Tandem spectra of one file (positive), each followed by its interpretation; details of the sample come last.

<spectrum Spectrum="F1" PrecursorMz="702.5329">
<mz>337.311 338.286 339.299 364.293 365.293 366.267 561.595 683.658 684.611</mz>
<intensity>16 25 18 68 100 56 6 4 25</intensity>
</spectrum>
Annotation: Best ion formula, uncertain: C39H75NO7P+. What was isolated is the M+2 isotope of that ion. It comes off at 55.9 min.

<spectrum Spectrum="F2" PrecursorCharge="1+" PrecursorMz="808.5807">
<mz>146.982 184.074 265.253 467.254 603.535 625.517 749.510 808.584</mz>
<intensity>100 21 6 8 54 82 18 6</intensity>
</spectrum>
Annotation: Tentatively the lipid PC 36:2 (C44H84NO8P, [M+Na]+). This scan alone may not settle the call. It comes off at 56.1 min.
Peaks: 146.982: C2H5NaO4P+ | 265.253: C18H33O+ | 467.254: C23H41NaO6P+ | 603.535: C39H71O4+ | 749.510: C41H75NaO8P+ loss of C3H9N | 808.584: precursor

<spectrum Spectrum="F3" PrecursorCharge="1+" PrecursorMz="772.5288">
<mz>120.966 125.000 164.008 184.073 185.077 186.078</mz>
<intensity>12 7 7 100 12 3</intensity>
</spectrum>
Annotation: Best ion formula, uncertain: C43H76NNaO7P+. This scan alone may not settle the call. It comes off at 55.9 min.
Peaks: 164.008: C2H8NNaO4P+

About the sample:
Species: Homo sapiens
MS platform: LTQ Orbitrap Velos
Material: Calu-3 2B4 cells
Time: 18 hours
Method: lipidomics, positive mode
Treatment: MERS-CoV delta16 mutant infection
Data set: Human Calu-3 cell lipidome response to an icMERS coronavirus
